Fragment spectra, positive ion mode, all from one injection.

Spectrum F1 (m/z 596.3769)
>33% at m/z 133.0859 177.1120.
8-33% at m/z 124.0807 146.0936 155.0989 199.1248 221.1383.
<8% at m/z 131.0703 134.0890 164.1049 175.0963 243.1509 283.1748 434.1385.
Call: Low-mass fragments fit 133.0859 C6H13O3+, 131.0703 C6H11O3+. RT = 531 s

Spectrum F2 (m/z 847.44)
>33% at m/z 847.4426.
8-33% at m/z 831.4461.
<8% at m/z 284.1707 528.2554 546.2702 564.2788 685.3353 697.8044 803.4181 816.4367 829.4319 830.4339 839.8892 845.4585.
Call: Unknown. RT = 531 s

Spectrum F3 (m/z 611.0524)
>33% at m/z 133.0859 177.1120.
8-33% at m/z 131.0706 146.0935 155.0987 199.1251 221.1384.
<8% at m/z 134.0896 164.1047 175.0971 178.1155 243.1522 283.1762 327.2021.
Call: Low-mass fragments fit 133.0859 C6H13O3+, 131.0706 C6H11O3+. RT = 533 s

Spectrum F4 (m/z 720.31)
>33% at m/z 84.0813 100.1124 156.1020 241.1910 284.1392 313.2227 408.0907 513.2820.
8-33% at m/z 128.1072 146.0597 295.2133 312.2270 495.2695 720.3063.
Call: Low-mass fragments fit 156.1020 C8H14NO2+, 128.1072 C7H14NO+, 100.1124 C6H14N+, 84.0813 C5H10N+. RT = 533 s

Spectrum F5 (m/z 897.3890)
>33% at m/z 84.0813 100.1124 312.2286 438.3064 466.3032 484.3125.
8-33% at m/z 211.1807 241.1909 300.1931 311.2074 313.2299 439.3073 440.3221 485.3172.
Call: Low-mass fragments fit 100.1124 C6H14N+, 84.0813 C5H10N+. RT = 535 s

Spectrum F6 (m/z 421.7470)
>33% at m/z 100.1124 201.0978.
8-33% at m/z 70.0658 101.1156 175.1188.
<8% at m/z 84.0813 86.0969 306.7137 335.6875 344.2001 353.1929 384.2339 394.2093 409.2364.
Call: Low-mass fragments fit 100.1124 C6H14N+, 86.0969 C5H12N+, 70.0658 C4H8N+. RT = 536 s

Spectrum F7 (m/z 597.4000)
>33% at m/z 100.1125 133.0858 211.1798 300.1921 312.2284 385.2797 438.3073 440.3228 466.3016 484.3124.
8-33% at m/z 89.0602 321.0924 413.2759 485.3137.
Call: Low-mass fragments fit 133.0858 C6H13O3+, 100.1125 C6H14N+, 89.0602 C4H9O2+. RT = 537 s

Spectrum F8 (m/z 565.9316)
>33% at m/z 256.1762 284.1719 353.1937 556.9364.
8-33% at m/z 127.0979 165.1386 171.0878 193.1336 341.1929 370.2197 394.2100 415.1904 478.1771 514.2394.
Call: Low-mass fragments fit 171.0878 C6H11N4O2+, 165.1386 C10H17N2+, 127.0979 C5H11N4+. RT = 541 s

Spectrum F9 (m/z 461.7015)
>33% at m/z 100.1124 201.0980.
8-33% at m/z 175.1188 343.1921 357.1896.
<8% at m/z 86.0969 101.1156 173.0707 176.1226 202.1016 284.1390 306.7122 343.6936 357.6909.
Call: Low-mass fragments fit 100.1124 C6H14N+, 86.0969 C5H12N+. RT = 543 s

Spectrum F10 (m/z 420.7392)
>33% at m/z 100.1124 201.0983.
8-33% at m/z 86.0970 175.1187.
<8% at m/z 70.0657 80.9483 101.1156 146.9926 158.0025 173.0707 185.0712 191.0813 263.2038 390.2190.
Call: Low-mass fragments fit 100.1124 C6H14N+, 86.0970 C5H12N+. RT = 544 s

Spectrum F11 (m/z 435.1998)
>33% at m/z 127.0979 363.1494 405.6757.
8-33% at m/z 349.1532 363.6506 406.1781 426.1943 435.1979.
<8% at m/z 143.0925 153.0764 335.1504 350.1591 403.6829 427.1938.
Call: Low-mass fragments fit 153.0764 C5H13O5+, 127.0979 C5H11N4+. RT = 544 s

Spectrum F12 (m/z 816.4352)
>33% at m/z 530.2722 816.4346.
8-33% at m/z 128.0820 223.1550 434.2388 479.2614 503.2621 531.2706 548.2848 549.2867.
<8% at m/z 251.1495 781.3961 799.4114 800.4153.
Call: Low-mass fragments fit 128.0820 C5H10N3O+. RT = 546 s

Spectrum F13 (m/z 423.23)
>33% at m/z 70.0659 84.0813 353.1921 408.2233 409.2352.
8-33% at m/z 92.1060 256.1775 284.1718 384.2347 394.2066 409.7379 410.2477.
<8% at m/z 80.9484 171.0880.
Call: Low-mass fragments fit 171.0880 C6H11N4O2+, 84.0813 C5H10N+, 70.0659 C4H8N+. RT = 548 s

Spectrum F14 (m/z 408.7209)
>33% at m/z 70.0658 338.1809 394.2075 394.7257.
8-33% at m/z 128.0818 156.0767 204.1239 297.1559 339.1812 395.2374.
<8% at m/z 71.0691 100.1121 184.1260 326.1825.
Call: Low-mass fragments fit 156.0767 C6H10N3O2+, 128.0818 C5H10N3O+, 100.1121 C6H14N+, 70.0658 C4H8N+. RT = 549 s

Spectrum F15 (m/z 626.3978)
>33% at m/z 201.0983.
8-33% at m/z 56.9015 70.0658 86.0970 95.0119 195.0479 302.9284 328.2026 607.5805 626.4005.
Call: Low-mass fragments fit 86.0970 C5H12N+, 70.0658 C4H8N+. RT = 550 s

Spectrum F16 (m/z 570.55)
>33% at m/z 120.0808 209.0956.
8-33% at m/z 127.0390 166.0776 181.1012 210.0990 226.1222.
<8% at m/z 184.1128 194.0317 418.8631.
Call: Low-mass fragments fit 127.0390 C6H7O3+, 120.0808 C8H10N+. RT = 550 s

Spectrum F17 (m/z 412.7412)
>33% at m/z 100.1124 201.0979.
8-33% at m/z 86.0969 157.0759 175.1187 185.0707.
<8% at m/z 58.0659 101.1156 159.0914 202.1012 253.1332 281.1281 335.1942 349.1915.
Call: Low-mass fragments fit 100.1124 C6H14N+, 86.0969 C5H12N+. RT = 553 s

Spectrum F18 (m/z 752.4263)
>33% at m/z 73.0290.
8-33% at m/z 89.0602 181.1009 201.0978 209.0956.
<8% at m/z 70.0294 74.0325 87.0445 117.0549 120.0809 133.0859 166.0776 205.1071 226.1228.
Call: Low-mass fragments fit 133.0859 C6H13O3+, 89.0602 C4H9O2+, 73.0290 C3H5O2+. RT = 559 s

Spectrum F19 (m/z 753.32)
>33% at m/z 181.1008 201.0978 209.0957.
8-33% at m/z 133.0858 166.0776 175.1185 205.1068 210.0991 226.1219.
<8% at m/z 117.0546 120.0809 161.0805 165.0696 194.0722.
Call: Low-mass fragments fit 120.0809 C8H10N+, 117.0546 C5H9O3+. RT = 559 s

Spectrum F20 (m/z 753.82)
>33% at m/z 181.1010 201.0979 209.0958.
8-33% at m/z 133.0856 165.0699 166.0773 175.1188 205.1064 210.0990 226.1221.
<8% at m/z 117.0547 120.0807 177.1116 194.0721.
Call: Low-mass fragments fit 120.0807 C8H10N+, 117.0547 C5H9O3+. RT = 559 s

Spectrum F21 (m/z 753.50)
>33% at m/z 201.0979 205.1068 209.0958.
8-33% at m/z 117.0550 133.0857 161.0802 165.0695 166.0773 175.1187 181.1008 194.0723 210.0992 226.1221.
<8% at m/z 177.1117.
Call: Low-mass fragments fit 117.0550 C5H9O3+. RT = 560 s

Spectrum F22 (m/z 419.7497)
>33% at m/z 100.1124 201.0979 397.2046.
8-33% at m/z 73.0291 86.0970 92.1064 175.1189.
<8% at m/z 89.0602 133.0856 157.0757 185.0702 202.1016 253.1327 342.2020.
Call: Low-mass fragments fit 100.1124 C6H14N+, 89.0602 C4H9O2+, 86.0970 C5H12N+, 73.0291 C3H5O2+. RT = 562 s

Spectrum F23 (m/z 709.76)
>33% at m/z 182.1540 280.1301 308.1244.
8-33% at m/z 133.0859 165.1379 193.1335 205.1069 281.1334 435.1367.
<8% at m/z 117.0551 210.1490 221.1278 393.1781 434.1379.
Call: Low-mass fragments fit 133.0859 C6H13O3+, 117.0551 C5H9O3+. RT = 563 s

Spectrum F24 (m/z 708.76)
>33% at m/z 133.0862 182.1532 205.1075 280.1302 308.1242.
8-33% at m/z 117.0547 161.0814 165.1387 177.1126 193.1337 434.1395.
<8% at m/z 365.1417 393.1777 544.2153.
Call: Low-mass fragments fit 165.1387 C10H17N2+, 161.0814 C7H13O4+, 133.0862 C6H13O3+, 117.0547 C5H9O3+. RT = 564 s

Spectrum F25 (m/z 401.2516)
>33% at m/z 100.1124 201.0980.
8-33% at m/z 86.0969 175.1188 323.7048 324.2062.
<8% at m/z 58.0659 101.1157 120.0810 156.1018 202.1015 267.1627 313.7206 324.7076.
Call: Low-mass fragments fit 100.1124 C6H14N+, 86.0969 C5H12N+. RT = 574 s

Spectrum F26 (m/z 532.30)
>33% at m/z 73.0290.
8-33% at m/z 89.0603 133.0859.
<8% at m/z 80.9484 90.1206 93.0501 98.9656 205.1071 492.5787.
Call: Low-mass fragments fit 133.0859 C6H13O3+, 89.0603 C4H9O2+, 73.0290 C3H5O2+. RT = 590 s

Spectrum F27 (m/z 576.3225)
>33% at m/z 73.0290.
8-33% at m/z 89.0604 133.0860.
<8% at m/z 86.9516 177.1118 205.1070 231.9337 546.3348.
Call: Low-mass fragments fit 133.0860 C6H13O3+, 89.0604 C4H9O2+, 73.0290 C3H5O2+. RT = 591 s

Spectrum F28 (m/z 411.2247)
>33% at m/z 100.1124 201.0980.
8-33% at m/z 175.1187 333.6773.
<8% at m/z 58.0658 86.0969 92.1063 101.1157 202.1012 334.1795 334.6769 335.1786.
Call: Low-mass fragments fit 100.1124 C6H14N+, 86.0969 C5H12N+. RT = 598 s

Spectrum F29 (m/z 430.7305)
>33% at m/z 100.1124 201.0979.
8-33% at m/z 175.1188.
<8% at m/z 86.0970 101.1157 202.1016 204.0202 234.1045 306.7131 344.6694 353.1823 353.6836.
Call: Low-mass fragments fit 100.1124 C6H14N+, 86.0970 C5H12N+. RT = 601 s

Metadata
Organism: Theonella swinhoei
Instrument: Q Exactive
Study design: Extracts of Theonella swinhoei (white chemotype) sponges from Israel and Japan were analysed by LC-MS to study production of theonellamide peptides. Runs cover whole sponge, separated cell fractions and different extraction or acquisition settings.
Preparation in this study: Sponge extracts analysed by LC-MS on a Q Exactive; extraction phases and collision energy settings varied between runs.
Sample metadata: material: sponge tissue
Title: Theonella swinhoei (white chemotype)
Accession: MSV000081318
